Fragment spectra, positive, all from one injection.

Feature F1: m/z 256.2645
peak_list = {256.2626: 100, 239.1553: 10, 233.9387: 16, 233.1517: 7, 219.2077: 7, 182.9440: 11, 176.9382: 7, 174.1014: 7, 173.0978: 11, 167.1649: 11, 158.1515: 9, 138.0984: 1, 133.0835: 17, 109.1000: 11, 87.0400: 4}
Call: Tentative composition C16H34NO+. The call may need more than this one scan. RT = 7.3 min

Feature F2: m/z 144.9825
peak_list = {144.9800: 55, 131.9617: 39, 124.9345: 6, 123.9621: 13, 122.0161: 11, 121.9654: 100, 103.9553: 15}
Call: Reads as inorganic or metal-containing ion. RT = 8.4 min

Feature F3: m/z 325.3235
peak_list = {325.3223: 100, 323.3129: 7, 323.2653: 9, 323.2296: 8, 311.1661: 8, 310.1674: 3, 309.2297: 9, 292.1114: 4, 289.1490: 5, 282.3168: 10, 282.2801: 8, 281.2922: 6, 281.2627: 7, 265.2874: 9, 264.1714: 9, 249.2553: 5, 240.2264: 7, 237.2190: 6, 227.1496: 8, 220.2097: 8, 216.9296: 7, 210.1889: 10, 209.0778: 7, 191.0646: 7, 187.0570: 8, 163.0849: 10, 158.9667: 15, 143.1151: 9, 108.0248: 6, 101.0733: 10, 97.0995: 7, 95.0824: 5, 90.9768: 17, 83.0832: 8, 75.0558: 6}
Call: Neutral losses: HNCO to 282.3168. Low-mass fragments fit 75.0558 C2H7N2O+. No formula scored well. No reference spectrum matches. RT = 9.5 min

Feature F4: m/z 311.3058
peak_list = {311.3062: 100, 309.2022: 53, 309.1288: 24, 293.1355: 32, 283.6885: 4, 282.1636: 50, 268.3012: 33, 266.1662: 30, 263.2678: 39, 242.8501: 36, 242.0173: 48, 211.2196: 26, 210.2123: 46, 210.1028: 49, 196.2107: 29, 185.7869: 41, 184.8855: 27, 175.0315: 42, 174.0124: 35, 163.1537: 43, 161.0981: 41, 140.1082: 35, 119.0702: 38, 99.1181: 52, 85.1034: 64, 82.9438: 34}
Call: Neutral losses: HNCO to 268.3012. Low-mass fragments fit 99.1181 C7H15+. No formula scored well. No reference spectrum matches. RT = 8.6 min

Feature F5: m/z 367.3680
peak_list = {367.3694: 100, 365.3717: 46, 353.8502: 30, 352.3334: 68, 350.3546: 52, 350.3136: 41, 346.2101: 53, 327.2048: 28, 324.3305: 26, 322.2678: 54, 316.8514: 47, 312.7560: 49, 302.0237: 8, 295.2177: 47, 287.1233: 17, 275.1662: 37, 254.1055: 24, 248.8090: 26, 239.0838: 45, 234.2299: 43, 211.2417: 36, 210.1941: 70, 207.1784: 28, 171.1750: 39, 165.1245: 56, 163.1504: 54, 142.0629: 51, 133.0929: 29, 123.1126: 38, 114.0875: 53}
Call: Tentative composition C23H47N2O+. A better scan would help confirm this. Much of the strong signal is not assigned to this ion. RT = 7.3 min

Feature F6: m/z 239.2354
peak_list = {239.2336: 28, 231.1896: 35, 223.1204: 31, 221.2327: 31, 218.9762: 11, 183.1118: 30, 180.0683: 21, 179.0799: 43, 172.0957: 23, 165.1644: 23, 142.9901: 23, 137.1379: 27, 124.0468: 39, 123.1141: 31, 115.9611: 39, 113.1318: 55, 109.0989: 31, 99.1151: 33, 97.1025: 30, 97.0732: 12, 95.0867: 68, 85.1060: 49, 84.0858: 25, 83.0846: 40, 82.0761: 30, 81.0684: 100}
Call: Composition C16H31O+; not identified further. A better scan would help confirm this. Much of the strong signal is not assigned to this ion. RT = 7.9 min

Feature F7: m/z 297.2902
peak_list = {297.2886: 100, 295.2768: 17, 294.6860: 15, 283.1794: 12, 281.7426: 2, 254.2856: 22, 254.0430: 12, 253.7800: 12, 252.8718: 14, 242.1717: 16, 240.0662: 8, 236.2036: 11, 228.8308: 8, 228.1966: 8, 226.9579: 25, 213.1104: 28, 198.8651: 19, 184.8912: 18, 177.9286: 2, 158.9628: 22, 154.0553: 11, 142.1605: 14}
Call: Neutral losses: HNCO to 254.2856. Low-mass fragments fit 142.1605 C9H20N+. No formula scored well. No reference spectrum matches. RT = 9.5 min

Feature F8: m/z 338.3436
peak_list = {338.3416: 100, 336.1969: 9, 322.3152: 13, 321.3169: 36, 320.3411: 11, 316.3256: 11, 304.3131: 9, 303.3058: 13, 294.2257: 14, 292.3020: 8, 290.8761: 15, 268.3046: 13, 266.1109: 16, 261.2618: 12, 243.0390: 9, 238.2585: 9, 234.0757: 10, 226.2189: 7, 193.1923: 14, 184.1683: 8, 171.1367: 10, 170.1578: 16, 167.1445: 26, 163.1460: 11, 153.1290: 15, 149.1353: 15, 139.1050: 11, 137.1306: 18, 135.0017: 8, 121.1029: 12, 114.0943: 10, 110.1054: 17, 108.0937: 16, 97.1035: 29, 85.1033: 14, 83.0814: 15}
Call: Tentative composition C22H44NO+. RT = 7.9 min

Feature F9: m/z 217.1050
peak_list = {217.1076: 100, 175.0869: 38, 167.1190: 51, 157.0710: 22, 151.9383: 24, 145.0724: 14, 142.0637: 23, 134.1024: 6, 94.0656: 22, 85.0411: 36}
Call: Low-mass fragments fit 94.0656 C6H8N+. No formula scored well. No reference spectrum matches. RT = 8.6 min

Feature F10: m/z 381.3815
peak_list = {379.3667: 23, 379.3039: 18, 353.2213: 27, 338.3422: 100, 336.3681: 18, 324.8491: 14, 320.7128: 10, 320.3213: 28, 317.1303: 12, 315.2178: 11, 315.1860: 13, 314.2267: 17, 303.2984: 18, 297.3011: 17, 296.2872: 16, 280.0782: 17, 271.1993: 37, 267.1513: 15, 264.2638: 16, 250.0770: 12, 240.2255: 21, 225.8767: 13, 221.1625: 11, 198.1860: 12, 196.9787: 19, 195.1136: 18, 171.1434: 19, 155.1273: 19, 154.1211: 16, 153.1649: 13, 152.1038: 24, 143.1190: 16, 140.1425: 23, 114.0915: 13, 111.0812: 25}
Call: Low-mass fragments fit 153.1649 C11H21+, 140.1425 C9H18N+. No formula scored well. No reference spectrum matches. RT = 8.1 min

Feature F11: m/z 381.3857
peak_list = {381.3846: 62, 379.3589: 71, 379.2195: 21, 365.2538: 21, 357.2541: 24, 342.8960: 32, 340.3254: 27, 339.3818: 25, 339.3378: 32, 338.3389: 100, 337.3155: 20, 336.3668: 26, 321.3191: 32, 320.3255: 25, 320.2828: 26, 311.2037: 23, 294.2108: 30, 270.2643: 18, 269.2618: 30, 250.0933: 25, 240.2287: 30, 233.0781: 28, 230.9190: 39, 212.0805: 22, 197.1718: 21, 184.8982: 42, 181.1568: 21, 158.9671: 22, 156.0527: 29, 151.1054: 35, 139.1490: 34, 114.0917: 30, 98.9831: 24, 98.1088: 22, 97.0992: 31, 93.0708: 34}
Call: Neutral losses: C3H6 to 339.3378. Low-mass fragments fit 139.1490 C10H19+, 93.0708 C7H9+. No formula scored well. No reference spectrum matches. RT = 8.3 min

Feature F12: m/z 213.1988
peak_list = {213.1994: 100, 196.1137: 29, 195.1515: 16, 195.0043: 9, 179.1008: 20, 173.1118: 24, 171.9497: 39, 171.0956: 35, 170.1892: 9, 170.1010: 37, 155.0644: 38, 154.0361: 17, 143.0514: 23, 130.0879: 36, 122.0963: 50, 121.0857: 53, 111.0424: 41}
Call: No formula scored well. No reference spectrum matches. RT = 9.0 min

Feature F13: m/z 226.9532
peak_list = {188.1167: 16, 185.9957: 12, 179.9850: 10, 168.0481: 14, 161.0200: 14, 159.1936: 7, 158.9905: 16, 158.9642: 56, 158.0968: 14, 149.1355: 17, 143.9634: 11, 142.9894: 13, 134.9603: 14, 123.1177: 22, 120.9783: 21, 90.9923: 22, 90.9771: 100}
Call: Reads as inorganic or metal-containing ion. A better scan would help confirm this. RT = 9.2 min

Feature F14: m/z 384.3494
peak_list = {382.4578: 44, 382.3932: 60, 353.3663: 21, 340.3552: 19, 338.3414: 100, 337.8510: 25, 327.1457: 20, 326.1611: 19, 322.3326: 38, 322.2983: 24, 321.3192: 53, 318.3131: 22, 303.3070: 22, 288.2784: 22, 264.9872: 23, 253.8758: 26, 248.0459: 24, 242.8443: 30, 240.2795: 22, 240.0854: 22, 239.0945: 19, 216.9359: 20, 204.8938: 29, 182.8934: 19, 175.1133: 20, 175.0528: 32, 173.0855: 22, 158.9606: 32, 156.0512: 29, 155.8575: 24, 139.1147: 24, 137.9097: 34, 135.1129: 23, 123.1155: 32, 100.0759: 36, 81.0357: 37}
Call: Tentative composition C23H46NO3+. Much of the strong signal is not assigned to this ion. RT = 9.1 min

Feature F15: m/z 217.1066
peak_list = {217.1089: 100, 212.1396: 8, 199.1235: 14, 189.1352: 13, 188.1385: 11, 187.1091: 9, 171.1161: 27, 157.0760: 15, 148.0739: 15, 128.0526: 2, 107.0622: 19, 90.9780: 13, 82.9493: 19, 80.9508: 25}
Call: Reads as inorganic or metal-containing ion. A better scan would help confirm this. RT = 9.2 min

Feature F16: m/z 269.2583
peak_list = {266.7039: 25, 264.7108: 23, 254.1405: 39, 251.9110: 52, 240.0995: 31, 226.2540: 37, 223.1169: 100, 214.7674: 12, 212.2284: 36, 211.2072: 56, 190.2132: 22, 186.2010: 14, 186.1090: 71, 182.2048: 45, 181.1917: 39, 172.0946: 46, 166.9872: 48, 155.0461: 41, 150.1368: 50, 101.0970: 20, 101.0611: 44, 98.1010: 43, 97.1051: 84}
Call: Neutral losses: HNCO to 226.2540. No formula scored well. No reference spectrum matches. RT = 8.0 min

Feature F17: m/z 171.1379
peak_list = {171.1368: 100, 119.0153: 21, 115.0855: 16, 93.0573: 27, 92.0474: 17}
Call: Tentative composition C10H19O2+. A better scan would help confirm this. RT = 7.6 min

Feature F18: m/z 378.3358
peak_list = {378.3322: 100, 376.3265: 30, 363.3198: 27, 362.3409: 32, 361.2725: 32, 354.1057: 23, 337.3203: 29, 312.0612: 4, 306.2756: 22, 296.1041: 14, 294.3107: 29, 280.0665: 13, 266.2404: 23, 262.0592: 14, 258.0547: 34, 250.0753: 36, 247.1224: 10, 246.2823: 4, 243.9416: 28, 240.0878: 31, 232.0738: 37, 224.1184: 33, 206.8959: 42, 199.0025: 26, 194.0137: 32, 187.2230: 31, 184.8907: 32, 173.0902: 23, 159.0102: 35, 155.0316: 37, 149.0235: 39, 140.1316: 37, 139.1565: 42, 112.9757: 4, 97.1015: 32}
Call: Tentative composition C22H45NNaO2+. Another ion of the same compound would help confirm this. Much of the strong signal is not assigned to this ion. RT = 7.4 min

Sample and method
Organism: Pan troglodytes
Instrument: maXis
Preparation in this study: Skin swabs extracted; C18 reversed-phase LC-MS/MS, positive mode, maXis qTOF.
Run details: material: skin swab; method: C18 reversed-phase, positive mode, maXis
Dataset: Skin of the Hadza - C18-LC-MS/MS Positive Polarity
Tags: food, honey, plants, environment
Repository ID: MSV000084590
